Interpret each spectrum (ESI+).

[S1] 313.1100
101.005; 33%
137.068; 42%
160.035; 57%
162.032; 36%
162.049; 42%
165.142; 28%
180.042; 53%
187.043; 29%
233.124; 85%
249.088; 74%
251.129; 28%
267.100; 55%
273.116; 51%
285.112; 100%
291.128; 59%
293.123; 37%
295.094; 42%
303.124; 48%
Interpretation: Mass differences fit CO to 285.112, CH2O2 to 267.100. Peaks explained: 285.112 C17H17O4+, 249.088 C17H13O2+. Best ion formula, uncertain: C18H17O5+. Eluted at 187 s.

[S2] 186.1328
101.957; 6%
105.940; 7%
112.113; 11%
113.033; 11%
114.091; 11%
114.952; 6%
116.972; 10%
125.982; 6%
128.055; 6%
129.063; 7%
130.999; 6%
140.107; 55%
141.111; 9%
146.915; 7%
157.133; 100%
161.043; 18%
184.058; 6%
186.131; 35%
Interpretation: Best ion formula, uncertain: C9H17N2O2+. The selected precursor is its M+1 isotope peak. Confidence 0.50. Eluted at 146 s.

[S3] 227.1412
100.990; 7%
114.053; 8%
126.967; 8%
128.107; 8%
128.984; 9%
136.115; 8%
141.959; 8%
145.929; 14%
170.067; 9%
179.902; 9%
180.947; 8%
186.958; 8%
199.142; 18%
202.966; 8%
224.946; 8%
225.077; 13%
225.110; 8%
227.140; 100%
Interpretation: Best ion formula, uncertain: C11H19N2O3+. A better scan would help confirm this. Eluted at 134 s.

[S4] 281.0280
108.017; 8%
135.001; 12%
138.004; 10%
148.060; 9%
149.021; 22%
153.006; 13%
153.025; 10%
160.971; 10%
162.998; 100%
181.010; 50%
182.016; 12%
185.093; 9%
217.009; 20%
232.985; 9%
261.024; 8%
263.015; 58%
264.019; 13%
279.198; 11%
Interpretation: Mass differences fit H2O to 263.015, CH2O2 + H2O to 217.009. Tentative formulas, best first: C8H13N2O5S2+ (score 0.14, explains 81%). Eluted at 29 s.

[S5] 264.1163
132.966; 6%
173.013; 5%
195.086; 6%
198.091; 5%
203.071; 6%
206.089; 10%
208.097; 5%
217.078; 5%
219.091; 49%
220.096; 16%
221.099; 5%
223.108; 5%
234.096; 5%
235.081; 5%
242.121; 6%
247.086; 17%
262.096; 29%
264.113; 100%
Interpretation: Tentative formulas, best first: C14H19NO2P+ (score 0.43, explains 44%); C16H14N3O+ (score 0.09, explains 52%). Eluted at 197 s.

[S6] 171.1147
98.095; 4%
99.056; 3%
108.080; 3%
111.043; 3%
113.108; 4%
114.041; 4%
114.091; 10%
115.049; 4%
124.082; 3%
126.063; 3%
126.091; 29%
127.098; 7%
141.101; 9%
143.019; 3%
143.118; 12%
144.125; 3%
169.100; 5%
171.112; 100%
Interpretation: Mass differences fit CO to 143.118, CH3NO to 126.091. Fragments: 143.118 C7H15N2O+, 141.101 C7H13N2O+, 126.091 C7H12NO+, 114.091 C6H12NO+. Ion C8H15N2O2+, likely [M+H]+ of C8H14N2O2; structure open. Confidence 0.87. Eluted at 82 s.
Chance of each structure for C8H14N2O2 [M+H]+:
Levetiracetam, CCC(C(N)=O)N1CCCC1=O 0.34
2-methyl-5-propan-2-yl-2,5-dihydropyrazine-3,6-diol, CC1N=C(O)C(C(C)C)N=C1O 0.17
none of these 0.49

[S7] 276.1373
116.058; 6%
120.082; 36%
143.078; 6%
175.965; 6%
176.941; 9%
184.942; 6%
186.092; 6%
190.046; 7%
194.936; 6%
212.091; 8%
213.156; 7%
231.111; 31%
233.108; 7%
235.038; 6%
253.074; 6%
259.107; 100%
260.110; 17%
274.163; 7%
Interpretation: [M+H]+ of C14H17N3O3; a weak lead is Cyclo(S-Phe-S-Gln), NC(=O)CCC1NC(=O)C(Cc2ccccc2)NC1=O or something close to it. Class: Carboxylic acids and derivatives. A better scan would help confirm this. Confidence 0.57. Eluted at 99 s.
Chance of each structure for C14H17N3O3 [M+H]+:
Cyclo(S-Phe-S-Gln), NC(=O)CCC1NC(=O)C(Cc2ccccc2)NC1=O 0.57
none of these 0.43

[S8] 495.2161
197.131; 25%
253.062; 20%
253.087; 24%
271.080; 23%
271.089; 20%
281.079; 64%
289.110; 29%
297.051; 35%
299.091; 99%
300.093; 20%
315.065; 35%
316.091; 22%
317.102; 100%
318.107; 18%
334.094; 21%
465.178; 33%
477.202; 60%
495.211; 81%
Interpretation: Mass differences fit H2O to 477.202. Best ion formula, uncertain: C27H31N2O7+. Confidence 0.60. Eluted at 119 s.
Chance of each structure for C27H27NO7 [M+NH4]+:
CCN(Cc1cc(C(=O)O)ccc1-c1cc(CC(=O)O)ccc1OC)C(=O)OCc1ccccc1 0.14
none of these 0.86

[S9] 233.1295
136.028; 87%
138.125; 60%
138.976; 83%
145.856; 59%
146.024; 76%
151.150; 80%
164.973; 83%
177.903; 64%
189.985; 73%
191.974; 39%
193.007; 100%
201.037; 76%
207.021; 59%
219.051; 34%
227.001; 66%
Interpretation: The ion is C11H18N2NaO2+. Another ion of the same compound would help confirm this. Eluted at 188 s.

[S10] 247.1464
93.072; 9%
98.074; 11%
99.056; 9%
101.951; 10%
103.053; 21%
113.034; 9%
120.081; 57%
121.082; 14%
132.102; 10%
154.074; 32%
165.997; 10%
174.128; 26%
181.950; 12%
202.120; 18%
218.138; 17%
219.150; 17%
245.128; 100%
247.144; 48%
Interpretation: Mass differences fit CO to 219.150. Best ion formula, uncertain: C14H19N2O2+. A better scan would help confirm this. Confidence 0.90. Eluted at 225 s.

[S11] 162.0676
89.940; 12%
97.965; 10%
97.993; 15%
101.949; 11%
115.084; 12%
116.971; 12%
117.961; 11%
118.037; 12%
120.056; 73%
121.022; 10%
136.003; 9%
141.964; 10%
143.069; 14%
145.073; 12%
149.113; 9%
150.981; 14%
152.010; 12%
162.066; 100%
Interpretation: Mass differences fit C2H2O to 120.056. By mass alone: 115.084 C5H11N2O+. Eluted at 55 s.

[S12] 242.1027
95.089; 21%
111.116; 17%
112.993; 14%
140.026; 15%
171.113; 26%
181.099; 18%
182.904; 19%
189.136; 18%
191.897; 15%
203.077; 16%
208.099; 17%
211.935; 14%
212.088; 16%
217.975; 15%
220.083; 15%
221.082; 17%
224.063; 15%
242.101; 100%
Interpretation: By mass alone: 111.116 C8H15+. Eluted at 51 s.

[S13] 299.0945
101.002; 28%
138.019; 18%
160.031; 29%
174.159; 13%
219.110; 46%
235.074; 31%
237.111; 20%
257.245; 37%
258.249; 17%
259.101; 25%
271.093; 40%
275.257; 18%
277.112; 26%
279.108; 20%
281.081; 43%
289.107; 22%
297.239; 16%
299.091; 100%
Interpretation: Mass differences fit H2O to 281.081. Best ion formula, uncertain: C17H15O5+. A better scan would help confirm this. Some main peaks are unassigned, so the spectrum may be mixed. Eluted at 119 s.

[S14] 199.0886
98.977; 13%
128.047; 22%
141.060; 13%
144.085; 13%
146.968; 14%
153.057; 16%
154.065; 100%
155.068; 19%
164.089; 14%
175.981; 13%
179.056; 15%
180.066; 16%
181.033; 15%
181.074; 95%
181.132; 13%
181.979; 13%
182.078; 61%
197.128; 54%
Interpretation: Mass differences fit CH3NO to 154.065. Peaks explained: 181.074 C12H9N2+, 154.065 C11H8N+. Best ion formula, uncertain: C12H11N2O+. Some main peaks are unassigned, so the spectrum may be mixed. Eluted at 182 s.

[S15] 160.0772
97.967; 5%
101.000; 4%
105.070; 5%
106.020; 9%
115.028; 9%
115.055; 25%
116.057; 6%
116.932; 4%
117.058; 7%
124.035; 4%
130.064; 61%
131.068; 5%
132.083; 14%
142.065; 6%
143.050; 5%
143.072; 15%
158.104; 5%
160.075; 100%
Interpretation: Mass differences fit CO to 132.083, CH3NO to 115.055. Assigned ions: 143.050 C10H7O+, 142.065 C10H8N+, 130.064 C9H8N+, 115.055 C9H7+, 105.070 C8H9+. Ion C10H10NO+, likely [M+H]+ of C10H9NO; structure open. Confidence 0.72. Eluted at 39 s.
Chance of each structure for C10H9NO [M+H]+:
quinolin-4-ylmethanol, OCc1ccnc2ccccc12 0.24
4-aminonaphthalen-1-ol, Nc1ccc(O)c2ccccc12 0.03
none of these 0.73

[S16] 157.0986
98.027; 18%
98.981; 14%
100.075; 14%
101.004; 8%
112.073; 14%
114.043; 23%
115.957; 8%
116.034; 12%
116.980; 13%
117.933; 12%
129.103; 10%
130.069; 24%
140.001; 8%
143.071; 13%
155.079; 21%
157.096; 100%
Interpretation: Mass differences fit CO to 129.103. The ion is C7H13N2O2+. A better scan would help confirm this. Eluted at 40 s.

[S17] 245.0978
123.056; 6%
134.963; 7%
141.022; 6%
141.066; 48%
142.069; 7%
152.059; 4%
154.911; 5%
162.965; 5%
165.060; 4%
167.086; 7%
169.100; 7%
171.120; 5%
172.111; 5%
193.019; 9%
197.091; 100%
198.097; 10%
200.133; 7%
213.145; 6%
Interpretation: Best ion formula, uncertain: C10H17N2O3S+. A better scan would help confirm this. Confidence 0.52. Eluted at 79 s.
Chance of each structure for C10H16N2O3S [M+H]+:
CSCCC1NC(=O)C2CC(O)CN2C1=O 0.27
none of these 0.73

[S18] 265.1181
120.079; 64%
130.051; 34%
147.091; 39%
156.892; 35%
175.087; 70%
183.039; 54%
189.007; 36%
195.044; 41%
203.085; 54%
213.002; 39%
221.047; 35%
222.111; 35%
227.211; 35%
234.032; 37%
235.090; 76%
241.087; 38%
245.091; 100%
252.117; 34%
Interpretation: Mass differences fit HNCO to 222.111. Best ion formula, uncertain: C11H18N2NaO4+. Another ion of the same compound would help confirm this. Eluted at 147 s.

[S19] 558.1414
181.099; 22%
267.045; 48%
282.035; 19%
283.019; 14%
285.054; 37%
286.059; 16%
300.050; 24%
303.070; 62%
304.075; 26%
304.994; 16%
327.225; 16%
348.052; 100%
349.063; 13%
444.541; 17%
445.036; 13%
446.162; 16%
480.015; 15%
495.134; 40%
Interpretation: Tentative formulas, best first: C22H28N3O12S+ (score 0.09, explains 88%). Eluted at 161 s.

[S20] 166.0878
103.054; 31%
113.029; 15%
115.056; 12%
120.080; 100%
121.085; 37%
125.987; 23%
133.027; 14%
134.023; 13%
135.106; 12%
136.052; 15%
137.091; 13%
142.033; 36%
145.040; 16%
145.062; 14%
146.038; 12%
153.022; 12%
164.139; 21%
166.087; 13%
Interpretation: Mass differences fit CH2O2 to 120.080. Peaks explained: 120.080 C8H10N+, 103.054 C8H7+. Ion C9H12NO2+, likely [M+H]+ of C9H11NO2; structure open. Some main peaks are unassigned, so the spectrum may be mixed. Eluted at 181 s.

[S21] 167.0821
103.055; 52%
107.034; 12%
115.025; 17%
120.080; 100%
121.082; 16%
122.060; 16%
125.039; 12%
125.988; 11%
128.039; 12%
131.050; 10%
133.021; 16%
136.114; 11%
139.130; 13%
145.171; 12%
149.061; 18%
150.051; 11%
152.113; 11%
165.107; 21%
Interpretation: Mass differences fit CH3NO to 122.060. Ion C8H11N2O2+, likely [M+H]+ of C8H10N2O2; structure open. Some main peaks are unassigned, so the spectrum may be mixed. Eluted at 40 s.

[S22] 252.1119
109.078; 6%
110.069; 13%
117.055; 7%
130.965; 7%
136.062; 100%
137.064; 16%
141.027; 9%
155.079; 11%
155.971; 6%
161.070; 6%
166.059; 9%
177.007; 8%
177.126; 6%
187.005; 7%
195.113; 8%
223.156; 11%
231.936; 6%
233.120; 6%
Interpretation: Main product ions: 166.059 C7H8N3O2+, 136.062 C5H6N5+, 110.069 C5H8N3+. Ion C10H14N5O3+, likely [M+H]+ of C10H13N5O3; structure open. Confidence 0.73. Eluted at 34 s.
Chance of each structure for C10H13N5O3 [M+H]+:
cordycepin, Nc1ncnc2c1ncn2C1OC(CO)CC1O 0.10
none of these 0.90

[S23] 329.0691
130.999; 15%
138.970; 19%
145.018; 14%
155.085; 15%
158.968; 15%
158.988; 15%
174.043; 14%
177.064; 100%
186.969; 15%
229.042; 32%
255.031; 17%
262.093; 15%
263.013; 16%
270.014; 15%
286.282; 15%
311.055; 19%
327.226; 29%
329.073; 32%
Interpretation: Mass differences fit H2O to 311.055. Tentative formulas, best first: C14H13F3N2O2P+ (score 0.84, explains 81%). If right, neutral C14H12F3N2O2P, [M+H]+. Eluted at 33 s.

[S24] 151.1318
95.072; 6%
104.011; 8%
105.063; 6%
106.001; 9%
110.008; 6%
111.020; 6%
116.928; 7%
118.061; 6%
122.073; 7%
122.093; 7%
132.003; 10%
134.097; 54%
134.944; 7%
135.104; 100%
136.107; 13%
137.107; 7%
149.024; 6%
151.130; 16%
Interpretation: No annotation. Eluted at 154 s.

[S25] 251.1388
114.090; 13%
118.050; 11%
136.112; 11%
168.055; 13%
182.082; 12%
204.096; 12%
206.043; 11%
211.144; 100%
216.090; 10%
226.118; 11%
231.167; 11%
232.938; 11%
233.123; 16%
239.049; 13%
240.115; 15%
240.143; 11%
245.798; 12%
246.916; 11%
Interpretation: Tentative formulas, best first: C13H19N2O3+ (score 0.15, explains 41%). Eluted at 196 s.

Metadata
Source given for the study: mixed oral bacterial isolates
Acquired on: maXis
Preparation in this study: Biofilm ethyl acetate extraction, then acetonitrile/methanol; UHPLC Kinetex C18 with maXis qTOF, positive ESI, m/z 100-2000, data-dependent MS/MS.
Material: biofilm extract
Study: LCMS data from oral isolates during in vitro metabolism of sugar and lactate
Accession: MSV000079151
